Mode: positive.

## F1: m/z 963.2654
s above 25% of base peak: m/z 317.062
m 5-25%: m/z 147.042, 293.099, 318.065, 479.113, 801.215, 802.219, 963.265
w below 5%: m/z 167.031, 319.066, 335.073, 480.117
Tentatively COc1cc(C=CC(=O)OC2C(C)OC(OCC3OC(Oc4cc5c(OC6OC(CO)C(O)C(O)C6O)cc(O)cc5[o+]c4-c4cc(O)c(O)c(OC)c4)C(O)C(O)C3O)C(O)C2O)ccc1O or a related isomer (C44H51O24, [M]+). Class: Flavonoids. RT = 3.3 min.
Peaks:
- 147.042: C9H7O2+
- 293.099: C15H17O6+
- 317.062: C16H13O7+
- 479.113: C22H23O12+
- 801.215: C38H41O19+
- 963.265: C44H51O24+ (precursor)
Candidates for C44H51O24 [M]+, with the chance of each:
- COc1cc(C=CC(=O)OC2C(C)OC(OCC3OC(Oc4cc5c(OC6OC(CO)C(O)C(O)C6O)cc(O)cc5[o+]c4-c4cc(O)c(O)c(OC)c4)C(O)C(O)C3O)C(O)C2O)ccc1O: 33%
- COc1ccc(C=CC(=O)OC2C(C)OC(OCC3OC(Oc4cc5c(OC6OC(CO)C(O)C(O)C6O)cc(O)cc5[o+]c4-c4cc(O)c(O)c(OC)c4)C(O)C(O)C3O)C(O)C2O)cc1O: 4%
- COc1cc(C=CC(=O)OC2C(O)C(C)OC(OC3C(CO)OC(Oc4cc5c(OC6OC(CO)C(O)C(O)C6O)cc(O)cc5[o+]c4-c4cc(O)c(O)c(OC)c4)C(O)C3O)C2O)ccc1O: 4%
- none of these: 59%

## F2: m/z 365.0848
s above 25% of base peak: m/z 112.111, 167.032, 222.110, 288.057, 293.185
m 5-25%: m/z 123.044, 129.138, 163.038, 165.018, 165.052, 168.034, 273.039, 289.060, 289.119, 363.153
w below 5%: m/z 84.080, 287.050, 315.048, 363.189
Ion formula probably C17H17O9+. This scan alone may not settle the call. Much of the strong signal is not assigned to this ion. RT = 2.3 min

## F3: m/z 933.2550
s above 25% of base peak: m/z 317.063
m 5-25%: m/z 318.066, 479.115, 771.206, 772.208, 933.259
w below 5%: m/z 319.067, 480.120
Likely Petunidin-3-coumaroyl rutinoside-5-glucoside, COc1cc(-c2[o+]c3cc(O)cc(OC4OC(CO)C(O)C(O)C4O)c3cc2OC2OC(COC3OC(C)C(OC(=O)C=Cc4ccc(O)cc4)C(O)C3O)C(O)C(O)C2O)cc(O)c1O or a close isomer (C43H49O23, [M]+). Class: Flavonoids. RT = 3.0 min.
Peaks:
- 317.063: C16H13O7+
- 479.115: C22H23O12+
- 771.206: C37H39O18+
- 933.259: C43H49O23+ (precursor)
Candidates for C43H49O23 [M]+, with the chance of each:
- Petunidin-3-coumaroyl rutinoside-5-glucoside, COc1cc(-c2[o+]c3cc(O)cc(OC4OC(CO)C(O)C(O)C4O)c3cc2OC2OC(COC3OC(C)C(OC(=O)C=Cc4ccc(O)cc4)C(O)C3O)C(O)C(O)C2O)cc(O)c1O: 77%
- COc1cc(-c2[o+]c3cc(O)cc(OC4OC(CO)C(O)C(O)C4O)c3cc2OC2OC(COC3OC(C)C(O)C(O)C3O)C(O)C(OC(=O)C=Cc3ccc(O)cc3)C2O)cc(O)c1O: 5%
- COc1cc(-c2[o+]c3cc(O)cc(OC4OC(O)C(O)C(O)C4CO)c3cc2OC2OC(COC3OC(C)C(OC(=O)C=Cc4ccc(O)cc4)C(O)C3O)C(O)C(O)C2O)cc(O)c1O: 3%
- none of these: 15%

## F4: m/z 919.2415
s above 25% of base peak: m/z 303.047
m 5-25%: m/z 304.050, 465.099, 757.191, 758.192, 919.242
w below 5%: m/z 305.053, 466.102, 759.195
Tentatively Delphinidin-3-coumaroyl rutinoside-5-glucoside, CC1OC(OCC2OC(Oc3cc4c(OC5OC(CO)C(O)C(O)C5O)cc(O)cc4[o+]c3-c3cc(O)c(O)c(O)c3)C(O)C(O)C2O)C(O)C(O)C1OC(=O)C=Cc1ccc(O)cc1 or a related isomer (C42H47O23, [M]+). Class: Flavonoids. RT = 3.0 min.
Peaks:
- 303.047: C15H11O7+
- 465.099: C21H21O12+
- 757.191: C36H37O18+
- 919.242: C42H47O23+ (precursor)
Candidates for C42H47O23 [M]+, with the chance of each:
- Delphinidin-3-coumaroyl rutinoside-5-glucoside, CC1OC(OCC2OC(Oc3cc4c(OC5OC(CO)C(O)C(O)C5O)cc(O)cc4[o+]c3-c3cc(O)c(O)c(O)c3)C(O)C(O)C2O)C(O)C(O)C1OC(=O)C=Cc1ccc(O)cc1: 54%
- CC1OC(OCC2OC(Oc3cc4c(OC5OC(CO)C(O)C(O)C5O)cc(O)cc4[o+]c3-c3cc(O)c(O)c(O)c3)C(O)C(O)C2O)C(O)C(OC(=O)C=Cc2ccc(O)cc2)C1O: 4%
- none of these: 42%

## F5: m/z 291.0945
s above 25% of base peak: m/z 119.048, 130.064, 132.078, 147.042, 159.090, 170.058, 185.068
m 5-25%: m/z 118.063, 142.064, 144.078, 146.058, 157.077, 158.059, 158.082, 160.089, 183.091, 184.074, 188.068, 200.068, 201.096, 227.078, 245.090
Likely Malonyltryptophan, O=C(O)CC(=O)NC(Cc1c[nH]c2ccccc12)C(=O)O or a close isomer (C14H14N2O5, [M+H]+). RT = 3.1 min.
Peaks:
- 119.048: C8H7O+
- 130.064: C9H8N+
- 142.064: C10H8N+
- 147.042: C9H7O2+
- 158.059: C10H8NO+
- 159.090: C10H11N2+
- 170.058: C11H8NO+
- 183.091: C12H11N2+
- 184.074: C12H10NO+
- 185.068: C11H9N2O+
- 188.068: C11H10NO2+
- 200.068: C12H10NO2+ (loss of C2H5NO3)
- 227.078: C13H11N2O2+ (loss of CH2O2 + H2O)
- 245.090: C13H13N2O3+ (loss of CH2O2)
Candidates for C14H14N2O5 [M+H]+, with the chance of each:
- Malonyltryptophan, O=C(O)CC(=O)NC(Cc1c[nH]c2ccccc12)C(=O)O: 24%
- none of these: 76%

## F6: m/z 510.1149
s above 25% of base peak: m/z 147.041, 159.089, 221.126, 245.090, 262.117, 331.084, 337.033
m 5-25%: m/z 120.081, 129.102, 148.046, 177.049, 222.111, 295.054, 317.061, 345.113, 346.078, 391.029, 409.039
Small ions: 129.102 C6H13N2O+, 120.081 C8H10N+. RT = 3.4 min

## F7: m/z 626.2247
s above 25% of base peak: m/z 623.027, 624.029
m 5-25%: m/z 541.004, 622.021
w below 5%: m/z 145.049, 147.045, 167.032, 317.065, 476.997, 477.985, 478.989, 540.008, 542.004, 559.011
Ion formula probably C25H40NO17+. Much of the strong signal is not assigned to this ion. RT = 2.6 min

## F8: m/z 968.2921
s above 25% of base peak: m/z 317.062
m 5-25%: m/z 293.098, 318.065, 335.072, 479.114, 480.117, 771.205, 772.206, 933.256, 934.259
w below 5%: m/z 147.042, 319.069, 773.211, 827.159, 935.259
Ion formula probably C43H54NO24+. RT = 3.2 min.
Peaks:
- 293.098: C15H17O6+
- 317.062: C16H13O7+
- 335.072: C16H15O8+
- 479.114: C22H23O12+
- 771.205: C37H39O18+
- 933.256: C43H49O23+ (loss of H2O + NH3)

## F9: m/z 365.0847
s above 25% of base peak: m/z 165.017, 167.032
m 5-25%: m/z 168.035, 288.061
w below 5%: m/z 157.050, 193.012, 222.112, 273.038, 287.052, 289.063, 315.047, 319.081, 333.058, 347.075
Ion formula probably C17H17O9+. RT = 2.5 min.
Peaks:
- 165.017: C8H5O4+
- 167.032: C8H7O4+
- 315.047: C16H11O7+ (loss of CH6O2)

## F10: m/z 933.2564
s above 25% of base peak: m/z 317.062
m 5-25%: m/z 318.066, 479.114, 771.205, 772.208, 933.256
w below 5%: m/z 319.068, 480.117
Likely Petunidin-3-coumaroyl rutinoside-5-glucoside, COc1cc(-c2[o+]c3cc(O)cc(OC4OC(CO)C(O)C(O)C4O)c3cc2OC2OC(COC3OC(C)C(OC(=O)C=Cc4ccc(O)cc4)C(O)C3O)C(O)C(O)C2O)cc(O)c1O or a close isomer (C43H49O23, [M]+). Class: Flavonoids. RT = 3.2 min.
Peaks:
- 317.062: C16H13O7+
- 479.114: C22H23O12+
- 771.205: C37H39O18+
- 933.256: C43H49O23+ (precursor)
Candidates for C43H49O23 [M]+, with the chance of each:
- Petunidin-3-coumaroyl rutinoside-5-glucoside, COc1cc(-c2[o+]c3cc(O)cc(OC4OC(CO)C(O)C(O)C4O)c3cc2OC2OC(COC3OC(C)C(OC(=O)C=Cc4ccc(O)cc4)C(O)C3O)C(O)C(O)C2O)cc(O)c1O: 77%
- COc1cc(-c2[o+]c3cc(O)cc(OC4OC(CO)C(O)C(O)C4O)c3cc2OC2OC(COC3OC(C)C(O)C(O)C3O)C(O)C(OC(=O)C=Cc3ccc(O)cc3)C2O)cc(O)c1O: 5%
- COc1cc(-c2[o+]c3cc(O)cc(OC4OC(O)C(O)C(O)C4CO)c3cc2OC2OC(COC3OC(C)C(OC(=O)C=Cc4ccc(O)cc4)C(O)C3O)C(O)C(O)C2O)cc(O)c1O: 3%
- none of these: 15%

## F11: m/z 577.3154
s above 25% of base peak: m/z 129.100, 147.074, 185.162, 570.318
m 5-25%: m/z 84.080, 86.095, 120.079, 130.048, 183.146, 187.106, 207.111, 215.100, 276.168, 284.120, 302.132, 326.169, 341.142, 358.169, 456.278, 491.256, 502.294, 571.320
Small ions: 147.074 C5H11N2O3+, 86.095 C5H12N+, 84.080 C5H10N+. RT = 3.4 min

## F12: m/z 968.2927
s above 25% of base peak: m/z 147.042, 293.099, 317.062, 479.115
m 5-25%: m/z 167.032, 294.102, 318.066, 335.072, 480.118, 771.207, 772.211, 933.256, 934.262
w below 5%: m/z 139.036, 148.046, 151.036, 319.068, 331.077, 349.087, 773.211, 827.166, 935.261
Ion formula probably C43H54NO24+. RT = 3.2 min.
Peaks:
- 147.042: C9H7O2+
- 167.032: C8H7O4+
- 293.099: C15H17O6+
- 317.062: C16H13O7+
- 331.077: C17H15O7+
- 335.072: C16H15O8+
- 349.087: C17H17O8+
- 479.115: C22H23O12+
- 933.256: C43H49O23+ (loss of H2O + NH3)

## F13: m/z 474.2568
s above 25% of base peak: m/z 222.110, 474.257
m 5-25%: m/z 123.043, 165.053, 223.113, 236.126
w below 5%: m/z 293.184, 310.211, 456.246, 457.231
Likely Di-dihydrocaffeoyl spermidine, O=C(CCc1ccc(O)c(O)c1)NCCCCNCCCNC(=O)CCc1ccc(O)c(O)c1 (C25H35N3O6, [M+H]+). RT = 2.7 min.
Peaks:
- 123.043: C7H7O2+ (*Cc1ccc(O)c(O)c1)
- 165.053: C9H9O3+ (*C(=O)CCc1ccc(O)c(O)c1)
- 222.110: C12H16NO3+ (*CCCNC(=O)CCc1ccc(O)c(O)c1)
- 236.126: C13H18NO3+ (*CCCCNC(=O)CCc1ccc(O)c(O)c1)
- 293.184: C16H25N2O3+
- 474.257: C25H36N3O6+ (precursor)
Candidates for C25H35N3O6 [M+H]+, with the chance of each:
- Di-dihydrocaffeoyl spermidine, O=C(CCc1ccc(O)c(O)c1)NCCCCNCCCNC(=O)CCc1ccc(O)c(O)c1: 81%
- NCCCCN(CCCNC(=O)CCc1ccc(O)c(O)c1)C(=O)CCc1ccc(O)c(O)c1: 6%
- NCCCNCCCCN(C(=O)CCc1ccc(O)c(O)c1)C(=O)CCc1ccc(O)c(O)c1: 3%
- NCCCN(CCCCNC(=O)CCc1ccc(O)c(O)c1)C(=O)CCc1ccc(O)c(O)c1: 3%
- none of these: 7%

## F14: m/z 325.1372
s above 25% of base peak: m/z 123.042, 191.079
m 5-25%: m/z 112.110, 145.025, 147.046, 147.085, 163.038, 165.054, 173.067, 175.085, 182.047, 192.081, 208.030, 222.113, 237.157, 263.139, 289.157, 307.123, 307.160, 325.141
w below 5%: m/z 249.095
Ion formula probably C15H21N2O6+. RT = 2.7 min.
Peaks:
- 112.110: C7H14N+
- 123.042: C7H7O2+
- 163.038: C9H7O3+
- 165.054: C9H9O3+
- 175.085: C10H11N2O+
- 191.079: C10H11N2O2+
- 237.157: C13H21N2O2+ (loss of C2O4)
- 263.139: C14H19N2O3+ (loss of CH2O3)
- 325.141: C15H21N2O6+ (precursor)
Candidates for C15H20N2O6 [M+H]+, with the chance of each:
- Quinoxalinedione + 2Methyl +, Cc1cc2[nH]c(=O)c(=O)n(CC(O)C(O)C(O)CO)c2cc1C: 11%
- none of these: 89%

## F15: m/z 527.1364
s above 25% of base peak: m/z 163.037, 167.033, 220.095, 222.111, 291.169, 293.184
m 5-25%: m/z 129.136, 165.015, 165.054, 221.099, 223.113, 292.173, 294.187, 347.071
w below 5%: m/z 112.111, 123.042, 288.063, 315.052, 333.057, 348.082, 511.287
Ion formula probably C23H27O14+. This scan alone may not settle the call. RT = 2.3 min

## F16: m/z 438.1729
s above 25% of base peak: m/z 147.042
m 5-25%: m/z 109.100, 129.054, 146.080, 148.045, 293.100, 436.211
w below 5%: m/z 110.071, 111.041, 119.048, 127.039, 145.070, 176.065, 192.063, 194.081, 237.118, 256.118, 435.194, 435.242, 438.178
Ion formula probably C21H28NO9+. RT = 2.8 min.
Peaks:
- 109.100: C8H13+
- 119.048: C8H7O+
- 127.039: C6H7O3+
- 129.054: C6H9O3+
- 146.080: C6H12NO3+
- 147.042: C9H7O2+
- 293.100: C15H17O6+

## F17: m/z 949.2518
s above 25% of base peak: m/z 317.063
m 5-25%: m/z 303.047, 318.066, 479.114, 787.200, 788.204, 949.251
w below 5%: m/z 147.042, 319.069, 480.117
Tentatively COc1cc(-c2[o+]c3cc(O)cc(OC4OC(CO)C(O)C(O)C4O)c3cc2OC2OC(COC3OC(C)C(OC(=O)C=Cc4ccc(O)c(O)c4)C(O)C3O)C(O)C(O)C2O)cc(O)c1O or a related isomer (C43H49O24, [M]+). Class: Flavonoids. RT = 3.1 min.
Peaks:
- 303.047: C15H11O7+
- 317.063: C16H13O7+
- 479.114: C22H23O12+
- 787.200: C37H39O19+
- 949.251: C43H49O24+ (precursor)
Candidates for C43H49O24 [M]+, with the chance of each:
- COc1cc(-c2[o+]c3cc(O)cc(OC4OC(CO)C(O)C(O)C4O)c3cc2OC2OC(COC3OC(C)C(OC(=O)C=Cc4ccc(O)c(O)c4)C(O)C3O)C(O)C(O)C2O)cc(O)c1O: 38%
- COc1cc(-c2[o+]c3cc(O)cc(OC4OC(CO)C(O)C(O)C4O)c3cc2OC2OC(COC3OC(C)C(O)C(O)C3O)C(O)C(OC(=O)C=Cc3ccc(O)c(O)c3)C2O)cc(O)c1O: 6%
- none of these: 56%

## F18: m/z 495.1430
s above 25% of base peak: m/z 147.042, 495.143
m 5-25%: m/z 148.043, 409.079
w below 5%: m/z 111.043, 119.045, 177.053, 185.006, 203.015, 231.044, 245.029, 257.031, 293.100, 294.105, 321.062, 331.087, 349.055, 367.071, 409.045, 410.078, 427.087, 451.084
C21H28NaO12+; most likely C21H28O12 as [M+Na]+. No structure assigned. Another ion of the same compound would help confirm this. RT = 2.9 min.
Peaks:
- 111.043: C6H7O2+
- 119.045: C6H8NaO+
- 147.042: C9H7O2+
- 177.053: C10H9O3+
- 203.015: C5H8NaO7+
- 293.100: C15H17O6+
- 331.087: C10H19O12+
- 451.084: C18H20NaO12+ (loss of C3H8)
- 495.143: C21H28NaO12+ (precursor)

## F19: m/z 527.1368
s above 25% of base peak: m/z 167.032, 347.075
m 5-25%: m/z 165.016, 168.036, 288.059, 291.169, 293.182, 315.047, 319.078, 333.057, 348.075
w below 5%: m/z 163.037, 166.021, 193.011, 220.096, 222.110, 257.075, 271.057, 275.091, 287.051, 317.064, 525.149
C23H27O14+; most likely C23H26O14 as [M+H]+. No structure assigned. RT = 2.5 min.
Peaks:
- 163.037: C9H7O3+
- 165.016: C8H5O4+
- 167.032: C8H7O4+
- 315.047: C16H11O7+
- 319.078: C16H15O7+
- 333.057: C16H13O8+
- 347.075: C17H15O8+

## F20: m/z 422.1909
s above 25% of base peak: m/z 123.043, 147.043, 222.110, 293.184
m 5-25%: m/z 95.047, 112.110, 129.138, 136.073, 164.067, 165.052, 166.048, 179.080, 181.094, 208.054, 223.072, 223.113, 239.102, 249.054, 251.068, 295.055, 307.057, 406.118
Small ions: 129.138 C7H17N2+, 112.110 C7H14N+. RT = 3.0 min

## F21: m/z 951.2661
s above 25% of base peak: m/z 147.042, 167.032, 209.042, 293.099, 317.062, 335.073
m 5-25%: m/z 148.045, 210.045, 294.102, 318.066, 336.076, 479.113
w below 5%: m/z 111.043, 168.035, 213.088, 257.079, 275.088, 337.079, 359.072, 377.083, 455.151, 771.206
C43H51O24+; most likely C43H50O24 as [M+H]+. No structure assigned. Class: Flavonoids. RT = 3.3 min.
Peaks:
- 147.042: C9H7O2+
- 167.032: C8H7O4+
- 209.042: C10H9O5+
- 275.088: C15H15O5+
- 293.099: C15H17O6+
- 317.062: C16H13O7+
- 335.073: C16H15O8+
- 359.072: C18H15O8+
- 479.113: C22H23O12+

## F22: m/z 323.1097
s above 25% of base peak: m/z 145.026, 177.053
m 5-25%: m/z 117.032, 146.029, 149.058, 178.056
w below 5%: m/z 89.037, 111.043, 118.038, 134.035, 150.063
Tentatively COc1cc(C=CC(=O)OC2C(C)OC(O)C(O)C2O)ccc1O or a related isomer (C16H20O8, [M+H-H2O]+). Class: Cinnamic acids and derivatives. This scan alone may not settle the call. RT = 3.0 min.
Peaks:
- 89.037: C7H5+
- 117.032: C8H5O+
- 145.026: C9H5O2+
- 149.058: C9H9O2+
- 177.053: C10H9O3+
Candidates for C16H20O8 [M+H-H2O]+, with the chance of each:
- COc1cc(C=CC(=O)OC2C(C)OC(O)C(O)C2O)ccc1O: 36%
- COc1cc(C=CC(=O)OC2C(O)C(C)OC(O)C2O)ccc1O: 6%
- COc1cc(C=CC(=O)OC2C(O)OC(C)C(O)C2O)ccc1O: 5%
- none of these: 53%

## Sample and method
Source: Solanum tuberosum
MS platform: maXis
Preparation in this study: C18 reversed-phase UHPLC on a Bruker maXis Impact, positive polarity, LC-MS and LC-MS/MS.
Method: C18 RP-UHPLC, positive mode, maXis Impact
Title: Food potato 2018
